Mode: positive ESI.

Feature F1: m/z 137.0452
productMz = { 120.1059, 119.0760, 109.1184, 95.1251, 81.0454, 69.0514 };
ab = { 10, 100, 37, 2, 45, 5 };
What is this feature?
Tentative composition C4H9O5+. This scan alone may not settle the call. Much of the strong signal is not assigned to this ion. tR 3.8 min.

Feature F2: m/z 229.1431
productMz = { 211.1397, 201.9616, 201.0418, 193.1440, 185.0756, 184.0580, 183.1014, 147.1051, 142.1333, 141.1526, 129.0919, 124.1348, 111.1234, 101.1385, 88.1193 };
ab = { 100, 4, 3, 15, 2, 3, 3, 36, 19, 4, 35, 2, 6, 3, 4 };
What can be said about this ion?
Tentative composition C12H21O4+. This scan alone may not settle the call. Much of the strong signal is not assigned to this ion. tR 4.0 min.

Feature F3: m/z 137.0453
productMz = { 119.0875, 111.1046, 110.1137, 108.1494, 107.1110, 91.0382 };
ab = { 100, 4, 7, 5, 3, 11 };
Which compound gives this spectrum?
Tentative composition C5H5N4O+. This scan alone may not settle the call. Much of the strong signal is not assigned to this ion. tR 4.0 min.

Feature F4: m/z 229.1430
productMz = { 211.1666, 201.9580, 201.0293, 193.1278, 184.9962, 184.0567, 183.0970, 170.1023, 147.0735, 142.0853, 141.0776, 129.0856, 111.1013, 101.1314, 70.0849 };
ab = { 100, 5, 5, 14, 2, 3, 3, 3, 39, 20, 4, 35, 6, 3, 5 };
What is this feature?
Tentative composition C12H21O4+. This scan alone may not settle the call. Much of the strong signal is not assigned to this ion. tR 4.0 min.

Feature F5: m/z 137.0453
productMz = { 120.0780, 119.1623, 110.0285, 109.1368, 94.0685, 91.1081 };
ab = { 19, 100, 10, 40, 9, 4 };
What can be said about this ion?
Tentative composition C5H5N4O+. This scan alone may not settle the call. Much of the strong signal is not assigned to this ion. tR 3.9 min.

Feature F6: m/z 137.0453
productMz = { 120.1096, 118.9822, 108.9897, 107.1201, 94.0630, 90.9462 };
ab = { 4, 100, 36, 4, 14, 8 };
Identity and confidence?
Tentative composition C5H5N4O+. This scan alone may not settle the call. Much of the strong signal is not assigned to this ion. tR 3.9 min.

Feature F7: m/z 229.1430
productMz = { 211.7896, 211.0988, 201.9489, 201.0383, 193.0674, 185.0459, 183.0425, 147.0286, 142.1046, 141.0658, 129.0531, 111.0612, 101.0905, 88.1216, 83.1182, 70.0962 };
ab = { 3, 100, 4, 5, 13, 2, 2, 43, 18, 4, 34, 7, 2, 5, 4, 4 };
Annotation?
Tentative composition C12H21O4+. This scan alone may not settle the call. Much of the strong signal is not assigned to this ion. tR 4.0 min.

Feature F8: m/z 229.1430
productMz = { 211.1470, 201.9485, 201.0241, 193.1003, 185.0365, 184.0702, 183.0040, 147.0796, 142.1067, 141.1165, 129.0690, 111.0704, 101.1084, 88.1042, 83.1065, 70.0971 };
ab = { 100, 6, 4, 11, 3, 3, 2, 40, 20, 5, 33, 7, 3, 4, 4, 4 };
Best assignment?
Tentative composition C12H21O4+. This scan alone may not settle the call. Much of the strong signal is not assigned to this ion. tR 4.0 min.

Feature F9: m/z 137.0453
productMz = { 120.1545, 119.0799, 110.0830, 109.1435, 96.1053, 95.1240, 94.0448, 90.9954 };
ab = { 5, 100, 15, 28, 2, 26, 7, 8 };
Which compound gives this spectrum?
Tentative composition C4H9O5+. This scan alone may not settle the call. Much of the strong signal is not assigned to this ion. tR 3.9 min.

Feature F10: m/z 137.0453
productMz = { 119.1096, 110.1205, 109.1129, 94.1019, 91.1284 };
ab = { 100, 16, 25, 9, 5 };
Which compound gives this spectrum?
Tentative composition C4H9O5+. This scan alone may not settle the call. Much of the strong signal is not assigned to this ion. tR 3.9 min.

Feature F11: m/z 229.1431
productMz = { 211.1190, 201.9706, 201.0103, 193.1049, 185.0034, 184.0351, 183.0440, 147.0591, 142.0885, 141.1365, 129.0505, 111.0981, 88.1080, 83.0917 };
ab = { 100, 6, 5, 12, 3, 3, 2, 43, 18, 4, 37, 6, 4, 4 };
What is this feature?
Tentative composition C12H21O4+. This scan alone may not settle the call. Much of the strong signal is not assigned to this ion. tR 4.0 min.

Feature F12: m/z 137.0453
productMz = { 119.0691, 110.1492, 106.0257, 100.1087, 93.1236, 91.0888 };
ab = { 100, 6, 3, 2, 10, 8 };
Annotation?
Tentative composition C4H9O5+. This scan alone may not settle the call. Much of the strong signal is not assigned to this ion. tR 4.0 min.

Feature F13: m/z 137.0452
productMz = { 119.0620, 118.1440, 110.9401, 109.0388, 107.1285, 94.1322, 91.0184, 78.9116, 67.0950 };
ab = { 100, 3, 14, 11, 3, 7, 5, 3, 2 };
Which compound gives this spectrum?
Tentative composition C5H5N4O+. This scan alone may not settle the call. Much of the strong signal is not assigned to this ion. tR 3.9 min.

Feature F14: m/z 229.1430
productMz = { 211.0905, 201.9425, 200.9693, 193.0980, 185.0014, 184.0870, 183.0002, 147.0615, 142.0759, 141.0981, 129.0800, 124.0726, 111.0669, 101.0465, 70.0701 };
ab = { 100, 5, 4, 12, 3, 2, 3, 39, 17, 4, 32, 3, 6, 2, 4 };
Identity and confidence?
Tentative composition C12H21O4+. This scan alone may not settle the call. Much of the strong signal is not assigned to this ion. tR 4.0 min.

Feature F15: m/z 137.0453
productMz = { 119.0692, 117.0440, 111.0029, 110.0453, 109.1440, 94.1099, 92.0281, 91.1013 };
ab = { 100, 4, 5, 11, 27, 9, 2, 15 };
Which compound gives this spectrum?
Tentative composition C5H5N4O+. This scan alone may not settle the call. Much of the strong signal is not assigned to this ion. tR 4.0 min.

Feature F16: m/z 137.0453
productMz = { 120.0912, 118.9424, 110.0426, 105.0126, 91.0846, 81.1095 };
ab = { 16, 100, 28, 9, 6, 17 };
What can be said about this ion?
Tentative composition C5H5N4O+. This scan alone may not settle the call. Much of the strong signal is not assigned to this ion. tR 4.0 min.

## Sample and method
Organism or sample type: Homo sapiens
Instrument: LTQ Orbitrap Velos (Thermo Scientific)
Study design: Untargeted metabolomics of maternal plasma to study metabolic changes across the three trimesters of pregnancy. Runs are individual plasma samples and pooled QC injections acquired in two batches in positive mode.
Material: maternal plasma
Project: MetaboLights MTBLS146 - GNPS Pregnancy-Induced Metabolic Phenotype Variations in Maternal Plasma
Keywords: Homo sapiens
MassIVE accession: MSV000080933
